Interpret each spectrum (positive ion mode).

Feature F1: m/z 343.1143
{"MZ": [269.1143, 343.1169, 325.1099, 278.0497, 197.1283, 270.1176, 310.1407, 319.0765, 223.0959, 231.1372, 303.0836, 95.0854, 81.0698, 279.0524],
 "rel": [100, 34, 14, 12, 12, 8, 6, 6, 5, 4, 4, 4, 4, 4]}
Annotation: Tentative composition C17H20NaO6+. Confidence 0.85. RT = 266 s.
Annotated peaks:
223.0959: C12H15O4+ loss of C5H5NaO2
231.1372: C15H19O2+ loss of C2HNaO4
269.1143: C15H18NaO3+ loss of C2H2O3
343.1169: C17H20NaO6+ (precursor)

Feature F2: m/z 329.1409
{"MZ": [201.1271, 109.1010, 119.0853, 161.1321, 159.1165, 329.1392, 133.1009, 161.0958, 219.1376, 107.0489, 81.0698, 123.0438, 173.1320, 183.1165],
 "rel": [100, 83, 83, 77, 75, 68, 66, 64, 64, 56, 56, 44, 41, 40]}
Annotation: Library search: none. Tentative formulas, best first: C16H25O5S+ 0.73; C19H22ClN2O+ 0.27. If C16H25O5S+: fragments: 219.1376 C14H19O2+, 201.1271 C14H17O+, 183.1165 C14H15+, 173.1320 C13H17+, 161.1321 C12H17+, 161.0958 C11H13O+, 159.1165 C12H15+, 133.1009 C10H13+, 123.0438 C7H7O2+, 119.0853 C9H11+, 109.1010 C8H13+, 107.0489 C7H7O+, 81.0698 C6H9+. RT = 279 s

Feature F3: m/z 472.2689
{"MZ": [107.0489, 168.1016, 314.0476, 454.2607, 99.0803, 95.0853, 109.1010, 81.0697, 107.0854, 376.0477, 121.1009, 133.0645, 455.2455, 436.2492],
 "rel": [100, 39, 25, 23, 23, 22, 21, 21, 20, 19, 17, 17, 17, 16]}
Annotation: The ion is C27H38NO6+. This scan alone may not settle the call. Confidence 0.93. RT = 283 s.
Annotated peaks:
81.0697: C6H9+
95.0853: C7H11+
99.0803: C6H11O+
107.0489: C7H7O+
107.0854: C8H11+
109.1010: C8H13+
133.0645: C9H9O+
168.1016: C9H14NO2+
436.2492: C27H34NO4+ loss of 2 H2O

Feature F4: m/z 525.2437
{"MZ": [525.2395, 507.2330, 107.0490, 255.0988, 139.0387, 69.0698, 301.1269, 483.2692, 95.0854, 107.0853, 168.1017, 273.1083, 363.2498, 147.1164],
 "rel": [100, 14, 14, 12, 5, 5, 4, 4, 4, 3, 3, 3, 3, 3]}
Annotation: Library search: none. No confident formula. Precursor loses H2O to 507.2330. Low-mass fragments fit 147.1164 C11H15+, 139.0387 C7H7O3+, 107.0853 C8H11+, 107.0490 C7H7O+, 95.0854 C7H11+, 69.0698 C5H9+. RT = 303 s

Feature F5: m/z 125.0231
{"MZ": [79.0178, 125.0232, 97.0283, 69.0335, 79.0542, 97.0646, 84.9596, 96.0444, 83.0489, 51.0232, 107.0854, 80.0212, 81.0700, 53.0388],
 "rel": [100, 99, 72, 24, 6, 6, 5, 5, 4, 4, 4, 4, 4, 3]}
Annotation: Likely formula C6H4O3 ([M+H]+, ion C6H5O3+). Confidence 0.76. RT = 304 s.
Annotated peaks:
69.0335: C4H5O+ loss of C2O2
79.0178: C5H3O+ loss of CH2O2
97.0283: C5H5O2+ loss of CO
125.0232: C6H5O3+ (precursor)
Structure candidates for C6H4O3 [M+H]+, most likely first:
3% 2,5-Furandicarboxaldehyde, O=Cc1ccc(C=O)o1
3% 6-oxopyran-3-carbaldehyde, O=Cc1ccc(=O)oc1
3% 2-(5-oxofuran-2-ylidene)acetaldehyde, O=CC=C1C=CC(=O)O1
3% 7,8-dioxabicyclo[4.2.0]octa-1,3,5-trien-2-ol, Oc1cccc2ooc12
88% none of these

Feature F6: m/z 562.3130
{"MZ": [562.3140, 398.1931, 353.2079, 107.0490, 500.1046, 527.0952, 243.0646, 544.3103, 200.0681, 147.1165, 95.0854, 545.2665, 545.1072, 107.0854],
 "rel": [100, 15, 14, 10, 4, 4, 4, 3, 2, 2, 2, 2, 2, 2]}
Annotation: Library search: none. Tentative formulas, best first: C27H49NO9P+ 0.23. Low-mass fragments fit 147.1165 C11H15+, 107.0854 C8H11+, 107.0490 C7H7O+, 95.0854 C7H11+. RT = 306 s

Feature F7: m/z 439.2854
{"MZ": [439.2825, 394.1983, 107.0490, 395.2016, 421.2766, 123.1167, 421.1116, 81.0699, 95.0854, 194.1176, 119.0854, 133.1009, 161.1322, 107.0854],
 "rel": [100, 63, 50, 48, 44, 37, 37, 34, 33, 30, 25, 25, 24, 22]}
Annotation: Tentative composition C28H39O4+. This scan alone may not settle the call. Confidence 0.87. RT = 315 s.
Annotated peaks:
81.0699: C6H9+
95.0854: C7H11+
107.0490: C7H7O+
107.0854: C8H11+
119.0854: C9H11+
123.1167: C9H15+
133.1009: C10H13+
161.1322: C12H17+
439.2825: C28H39O4+ (precursor)

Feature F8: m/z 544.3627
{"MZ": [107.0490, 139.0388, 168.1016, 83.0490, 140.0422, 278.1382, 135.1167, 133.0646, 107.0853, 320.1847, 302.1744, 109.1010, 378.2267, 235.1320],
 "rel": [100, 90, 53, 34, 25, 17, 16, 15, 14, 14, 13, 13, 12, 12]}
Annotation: Tentative composition C32H50NO6+. Confidence 0.63. RT = 317 s.
Annotated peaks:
83.0490: C5H7O+
107.0490: C7H7O+
107.0853: C8H11+
109.1010: C8H13+
133.0646: C9H9O+
135.1167: C10H15+
139.0388: C7H7O3+
168.1016: C9H14NO2+
235.1320: C14H19O3+
278.1382: C15H20NO4+
302.1744: C18H24NO3+
320.1847: C18H26NO4+
378.2267: C21H32NO5+ loss of C11H18O

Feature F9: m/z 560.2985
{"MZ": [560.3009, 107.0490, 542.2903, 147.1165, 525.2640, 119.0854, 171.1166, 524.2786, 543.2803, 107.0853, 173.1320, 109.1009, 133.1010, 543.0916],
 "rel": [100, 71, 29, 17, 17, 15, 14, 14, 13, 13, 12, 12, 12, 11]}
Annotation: Tentative composition C34H42NO6+. Confidence 0.61. RT = 335 s.
Annotated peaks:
107.0490: C7H7O+
107.0853: C8H11+
109.1009: C8H13+
119.0854: C9H11+
133.1010: C10H13+
147.1165: C11H15+
171.1166: C13H15+
173.1320: C13H17+
524.2786: C34H38NO4+ loss of 2 H2O
525.2640: C34H37O5+ loss of H2O + NH3
542.2903: C34H40NO5+ loss of H2O
560.3009: C34H42NO6+ (precursor)

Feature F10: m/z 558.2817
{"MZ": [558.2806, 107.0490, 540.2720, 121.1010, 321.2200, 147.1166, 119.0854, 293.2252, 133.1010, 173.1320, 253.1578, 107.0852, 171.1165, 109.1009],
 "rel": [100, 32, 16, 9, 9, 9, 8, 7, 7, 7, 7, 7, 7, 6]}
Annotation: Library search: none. Tentative formulas, best first: C27H45NO9P+ 0.61; C34H40NO6+ 0.22; C32H41NNaO6+ 0.09. If C27H45NO9P+: main product ions: 540.2720 C27H43NO8P+, 293.2252 C22H29+, 253.1578 C18H21O+, 173.1320 C13H17+, 171.1165 C13H15+, 147.1166 C11H15+, 133.1010 C10H13+, 119.0854 C9H11+, 109.1009 C8H13+, 107.0852 C8H11+, 107.0490 C7H7O+. Precursor loses H2O to 540.2720. RT = 342 s

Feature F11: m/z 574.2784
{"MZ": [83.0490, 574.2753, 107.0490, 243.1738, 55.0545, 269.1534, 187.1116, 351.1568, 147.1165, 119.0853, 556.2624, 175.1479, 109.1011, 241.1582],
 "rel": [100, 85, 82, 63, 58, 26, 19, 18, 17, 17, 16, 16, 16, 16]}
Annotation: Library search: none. Tentative formulas, best first: C34H40NO7+ 0.57. If C34H40NO7+: fragments: 269.1534 C18H21O2+, 243.1738 C17H23O+, 241.1582 C17H21O+, 187.1116 C13H15O+, 175.1479 C13H19+, 147.1165 C11H15+, 119.0853 C9H11+, 109.1011 C8H13+, 107.0490 C7H7O+, 83.0490 C5H7O+, 55.0545 C4H7+. RT = 349 s

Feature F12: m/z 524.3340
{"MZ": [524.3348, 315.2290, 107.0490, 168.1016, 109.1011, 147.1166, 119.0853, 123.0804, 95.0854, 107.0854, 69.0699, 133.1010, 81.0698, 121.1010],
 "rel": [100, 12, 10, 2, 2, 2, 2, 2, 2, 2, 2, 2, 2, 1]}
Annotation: Tentative composition C32H46NO5+. This scan alone may not settle the call. Confidence 0.80. RT = 357 s.
Annotated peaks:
69.0699: C5H9+
81.0698: C6H9+
95.0854: C7H11+
107.0490: C7H7O+
107.0854: C8H11+
109.1011: C8H13+
119.0853: C9H11+
123.0804: C8H11O+
133.1010: C10H13+
147.1166: C11H15+
168.1016: C9H14NO2+
524.3348: C32H46NO5+ (precursor)

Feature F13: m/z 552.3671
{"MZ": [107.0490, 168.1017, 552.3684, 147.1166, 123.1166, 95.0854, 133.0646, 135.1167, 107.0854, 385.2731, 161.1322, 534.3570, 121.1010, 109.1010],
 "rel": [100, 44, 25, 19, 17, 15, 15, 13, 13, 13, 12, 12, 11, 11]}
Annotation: Tentative composition C32H51NNaO5+. This ion alone may not settle the call. Confidence 0.87. RT = 374 s.
Annotated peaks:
95.0854: C7H11+
107.0490: C7H7O+
107.0854: C8H11+
109.1010: C8H13+
123.1166: C9H15+
133.0646: C9H9O+
135.1167: C10H15+
147.1166: C11H15+
161.1322: C12H17+
168.1017: C9H14NO2+
385.2731: C25H37O3+ loss of C7H14NNaO2
552.3684: C32H51NNaO5+ (precursor)

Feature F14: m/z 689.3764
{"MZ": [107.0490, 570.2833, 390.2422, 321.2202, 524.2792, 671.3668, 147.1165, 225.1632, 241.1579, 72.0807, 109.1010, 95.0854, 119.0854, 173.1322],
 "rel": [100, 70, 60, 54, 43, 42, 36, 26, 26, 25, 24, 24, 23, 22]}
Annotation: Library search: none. Tentative formulas, best first: C41H51F2N2O5+ 0.87. The first would be C41H50F2N2O5 as [M+H]+. If C41H51F2N2O5+: fragment formulas: 671.3668 C41H49F2N2O4+, 321.2202 C23H29O+, 241.1579 C17H21O+, 225.1632 C17H21+, 173.1322 C13H17+, 147.1165 C11H15+, 119.0854 C9H11+, 109.1010 C8H13+, 107.0490 C7H7O+, 95.0854 C7H11+, 72.0807 C4H10N+. Precursor loses H2O to 671.3668. RT = 380 s

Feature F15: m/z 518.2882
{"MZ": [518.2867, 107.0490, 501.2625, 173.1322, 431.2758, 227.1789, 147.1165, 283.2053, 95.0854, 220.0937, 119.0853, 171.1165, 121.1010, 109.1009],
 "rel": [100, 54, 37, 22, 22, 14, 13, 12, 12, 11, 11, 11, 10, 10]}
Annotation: Likely formula C32H39NO5 ([M+H]+, ion C32H40NO5+). This scan alone may not settle the call. Confidence 0.74. RT = 382 s.
Annotated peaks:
95.0854: C7H11+
107.0490: C7H7O+
109.1009: C8H13+
119.0853: C9H11+
147.1165: C11H15+
171.1165: C13H15+
173.1322: C13H17+
227.1789: C17H23+
283.2053: C20H27O+
501.2625: C32H37O5+ loss of NH3
518.2867: C32H40NO5+ (precursor)
Structure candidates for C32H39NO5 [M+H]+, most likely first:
13% C=CC1(C)C=C(C)C2C3C(Oc4ccc(cc4)CC4(O)NC(=O)C5(OC45)C(=O)C31)C1C(C)CC(C)CC21C
87% none of these

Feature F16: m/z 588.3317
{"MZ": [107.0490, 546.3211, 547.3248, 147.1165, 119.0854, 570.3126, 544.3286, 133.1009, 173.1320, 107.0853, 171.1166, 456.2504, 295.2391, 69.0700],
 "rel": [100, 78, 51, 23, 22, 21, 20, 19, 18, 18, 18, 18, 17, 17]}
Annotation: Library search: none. No confident formula. Precursor loses C2H2O to 546.3211. Low-mass fragments fit 173.1320 C13H17+, 171.1166 C13H15+, 147.1165 C11H15+, 133.1009 C10H13+, 119.0854 C9H11+, 107.0853 C8H11+, 107.0490 C7H7O+, 69.0700 C5H9+. RT = 383 s

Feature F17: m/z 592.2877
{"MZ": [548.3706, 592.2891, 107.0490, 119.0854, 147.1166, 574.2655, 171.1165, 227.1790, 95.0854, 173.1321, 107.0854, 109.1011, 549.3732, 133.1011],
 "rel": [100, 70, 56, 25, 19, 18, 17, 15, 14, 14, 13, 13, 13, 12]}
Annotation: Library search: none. No confident formula. Low-mass fragments fit 173.1321 C13H17+, 171.1165 C13H15+, 147.1166 C11H15+, 133.1011 C10H13+, 119.0854 C9H11+, 109.1011 C8H13+, 107.0854 C8H11+, 107.0490 C7H7O+, 95.0854 C7H11+. RT = 387 s

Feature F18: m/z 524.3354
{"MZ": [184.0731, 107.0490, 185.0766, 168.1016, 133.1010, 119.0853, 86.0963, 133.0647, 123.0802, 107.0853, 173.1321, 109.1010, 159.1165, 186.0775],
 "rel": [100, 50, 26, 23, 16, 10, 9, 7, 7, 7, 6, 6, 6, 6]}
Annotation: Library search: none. No confident formula. Low-mass fragments fit 173.1321 C13H17+, 159.1165 C12H15+, 133.1010 C10H13+, 123.0802 C8H11O+, 119.0853 C9H11+, 109.1010 C8H13+, 107.0853 C8H11+, 107.0490 C7H7O+, 86.0963 C5H12N+. RT = 390 s

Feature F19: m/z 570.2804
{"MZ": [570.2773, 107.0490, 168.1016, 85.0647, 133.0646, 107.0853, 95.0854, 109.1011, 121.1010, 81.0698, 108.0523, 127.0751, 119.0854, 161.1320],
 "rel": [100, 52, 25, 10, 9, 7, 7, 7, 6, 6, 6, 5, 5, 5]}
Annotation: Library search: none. Tentative formulas, best first: C28H45NO9P+ 0.27. Low-mass fragments fit 161.1320 C12H17+, 127.0751 C7H11O2+, 119.0854 C9H11+, 109.1011 C8H13+, 107.0853 C8H11+, 107.0490 C7H7O+, 95.0854 C7H11+, 85.0647 C5H9O+, 81.0698 C6H9+. RT = 390 s

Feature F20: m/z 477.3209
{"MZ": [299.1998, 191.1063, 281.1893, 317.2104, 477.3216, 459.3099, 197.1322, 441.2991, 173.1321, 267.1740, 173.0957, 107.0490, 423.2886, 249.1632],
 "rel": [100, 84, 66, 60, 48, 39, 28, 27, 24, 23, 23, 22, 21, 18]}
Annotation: Likely formula C28H44O6 ([M+H]+, ion C28H45O6+). Likely class: Steroids and steroid derivatives. Confidence 0.85. RT = 395 s.
Annotated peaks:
107.0490: C7H7O+
173.0957: C12H13O+
173.1321: C13H17+
191.1063: C12H15O2+
197.1322: C15H17+
249.1632: C19H21+
299.1998: C20H27O2+ loss of C8H18O4
317.2104: C20H29O3+ loss of C8H16O3
423.2886: C28H39O3+ loss of 3 H2O
441.2991: C28H41O4+ loss of 2 H2O
459.3099: C28H43O5+ loss of H2O
477.3216: C28H45O6+ (precursor)

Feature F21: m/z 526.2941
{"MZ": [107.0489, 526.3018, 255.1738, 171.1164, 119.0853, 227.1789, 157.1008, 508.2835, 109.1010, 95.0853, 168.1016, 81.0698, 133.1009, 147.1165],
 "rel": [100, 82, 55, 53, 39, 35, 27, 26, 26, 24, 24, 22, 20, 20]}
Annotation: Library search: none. Tentative formulas, best first: C34H40NO4+ 0.86. If C34H40NO4+: main product ions: 508.2835 C34H38NO3+, 255.1738 C18H23O+, 227.1789 C17H23+, 171.1164 C13H15+, 168.1016 C9H14NO2+, 157.1008 C12H13+, 147.1165 C11H15+, 133.1009 C10H13+, 119.0853 C9H11+, 109.1010 C8H13+, 107.0489 C7H7O+, 95.0853 C7H11+, 81.0698 C6H9+. Precursor loses H2O to 508.2835. RT = 398 s

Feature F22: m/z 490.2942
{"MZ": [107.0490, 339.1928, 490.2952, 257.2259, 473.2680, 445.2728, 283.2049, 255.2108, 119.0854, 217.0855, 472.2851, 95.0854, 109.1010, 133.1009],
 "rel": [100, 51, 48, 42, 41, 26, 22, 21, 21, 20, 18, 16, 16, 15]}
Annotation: Likely formula C31H39NO4 ([M+H]+, ion C31H40NO4+). Confidence 0.84. RT = 402 s.
Annotated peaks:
95.0854: C7H11+
107.0490: C7H7O+
109.1010: C8H13+
119.0854: C9H11+
133.1009: C10H13+
217.0855: C13H13O3+
255.2108: C19H27+
257.2259: C19H29+
283.2049: C20H27O+
445.2728: C30H37O3+ loss of CH3NO
472.2851: C31H38NO3+ loss of H2O
473.2680: C31H37O4+ loss of NH3
490.2952: C31H40NO4+ (precursor)
Structure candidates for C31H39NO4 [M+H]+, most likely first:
18% Pyrrocidine B, C=CC1C=C(C)C2C3C(Oc4ccc(cc4)CC4(O)CC(C(=O)N4)C(=O)C13)C1C(C)CC(C)CC21C
82% none of these

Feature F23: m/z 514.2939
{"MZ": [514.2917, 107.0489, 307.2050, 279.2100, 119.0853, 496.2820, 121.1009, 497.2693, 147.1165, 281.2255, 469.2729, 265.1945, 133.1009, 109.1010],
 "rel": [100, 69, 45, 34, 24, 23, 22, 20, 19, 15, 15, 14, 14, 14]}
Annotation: Tentative composition C33H40NO4+. Confidence 0.78. RT = 405 s.
Annotated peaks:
107.0489: C7H7O+
109.1010: C8H13+
119.0853: C9H11+
133.1009: C10H13+
147.1165: C11H15+
265.1945: C20H25+
279.2100: C21H27+
281.2255: C21H29+
307.2050: C22H27O+
469.2729: C32H37O3+ loss of CH3NO
496.2820: C33H38NO3+ loss of H2O
497.2693: C33H37O4+ loss of NH3
514.2917: C33H40NO4+ (precursor)

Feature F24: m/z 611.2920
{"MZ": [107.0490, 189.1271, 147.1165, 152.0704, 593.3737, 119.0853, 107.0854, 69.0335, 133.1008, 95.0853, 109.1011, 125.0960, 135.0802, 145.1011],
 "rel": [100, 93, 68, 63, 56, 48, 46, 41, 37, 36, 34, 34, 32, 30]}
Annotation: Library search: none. No confident formula. Low-mass fragments fit 152.0704 C8H10NO2+, 147.1165 C11H15+, 145.1011 C11H13+, 135.0802 C9H11O+, 133.1008 C10H13+, 125.0960 C8H13O+, 119.0853 C9H11+, 109.1011 C8H13+, 107.0854 C8H11+, 107.0490 C7H7O+, 95.0853 C7H11+, 69.0335 C4H5O+. RT = 406 s

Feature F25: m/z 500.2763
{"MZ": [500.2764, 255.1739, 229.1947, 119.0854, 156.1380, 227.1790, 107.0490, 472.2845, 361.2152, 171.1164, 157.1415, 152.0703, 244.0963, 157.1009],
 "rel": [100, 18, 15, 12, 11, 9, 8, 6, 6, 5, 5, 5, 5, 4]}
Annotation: Tentative composition C32H38NO4+. This ion alone may not settle the call. Confidence 0.64. RT = 409 s.
Annotated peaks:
107.0490: C7H7O+
119.0854: C9H11+
152.0703: C8H10NO2+
156.1380: C9H18NO+
157.1009: C12H13+
171.1164: C13H15+
227.1790: C17H23+
229.1947: C17H25+
244.0963: C14H14NO3+
255.1739: C18H23O+
361.2152: C25H29O2+ loss of C7H9NO2
472.2845: C31H38NO3+ loss of CO
500.2764: C32H38NO4+ (precursor)

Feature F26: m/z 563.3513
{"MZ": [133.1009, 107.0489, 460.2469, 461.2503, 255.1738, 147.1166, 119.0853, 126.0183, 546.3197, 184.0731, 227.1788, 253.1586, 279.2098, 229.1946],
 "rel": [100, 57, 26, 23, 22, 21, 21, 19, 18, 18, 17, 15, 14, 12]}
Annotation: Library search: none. Tentative formulas, best first: C27H51N2O10+ 0.08. Low-mass fragments fit 147.1166 C11H15+, 133.1009 C10H13+, 126.0183 C5H4NO3+, 119.0853 C9H11+, 107.0489 C7H7O+. RT = 416 s

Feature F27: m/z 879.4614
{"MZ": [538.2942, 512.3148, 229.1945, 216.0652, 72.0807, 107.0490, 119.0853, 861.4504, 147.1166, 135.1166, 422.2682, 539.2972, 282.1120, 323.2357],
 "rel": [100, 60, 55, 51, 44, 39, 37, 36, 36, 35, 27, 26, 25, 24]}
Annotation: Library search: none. No confident formula. Precursor loses H2O to 861.4504. Low-mass fragments fit 147.1166 C11H15+, 135.1166 C10H15+, 119.0853 C9H11+, 107.0490 C7H7O+, 72.0807 C4H10N+. RT = 430 s

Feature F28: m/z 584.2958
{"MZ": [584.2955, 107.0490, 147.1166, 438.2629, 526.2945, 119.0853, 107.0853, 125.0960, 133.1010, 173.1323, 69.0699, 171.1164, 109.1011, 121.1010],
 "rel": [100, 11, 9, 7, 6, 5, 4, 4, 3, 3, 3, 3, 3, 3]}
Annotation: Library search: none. Tentative formulas, best first: C29H47NO9P+ 0.65; C31H42N3O8+ 0.28. If C29H47NO9P+: peaks explained: 438.2629 C27H36NO4+, 173.1323 C13H17+, 171.1164 C13H15+, 147.1166 C11H15+, 133.1010 C10H13+, 125.0960 C8H13O+, 119.0853 C9H11+, 109.1011 C8H13+, 107.0853 C8H11+, 107.0490 C7H7O+, 69.0699 C5H9+. RT = 433 s

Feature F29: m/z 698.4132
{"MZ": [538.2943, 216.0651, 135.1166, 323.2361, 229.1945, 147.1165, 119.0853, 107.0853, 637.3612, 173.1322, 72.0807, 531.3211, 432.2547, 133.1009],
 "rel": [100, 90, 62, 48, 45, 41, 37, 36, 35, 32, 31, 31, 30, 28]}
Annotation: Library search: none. No confident formula. Low-mass fragments fit 173.1322 C13H17+, 147.1165 C11H15+, 135.1166 C10H15+, 133.1009 C10H13+, 119.0853 C9H11+, 107.0853 C8H11+, 72.0807 C4H10N+. RT = 435 s

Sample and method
Organism: Alternaria
MS platform: Q Exactive
Method: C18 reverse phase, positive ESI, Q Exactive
Time: 3 weeks
Extract: ethyl acetate
Material: fungal culture extract
Project: Chemical and Genetic Fungal Diversity
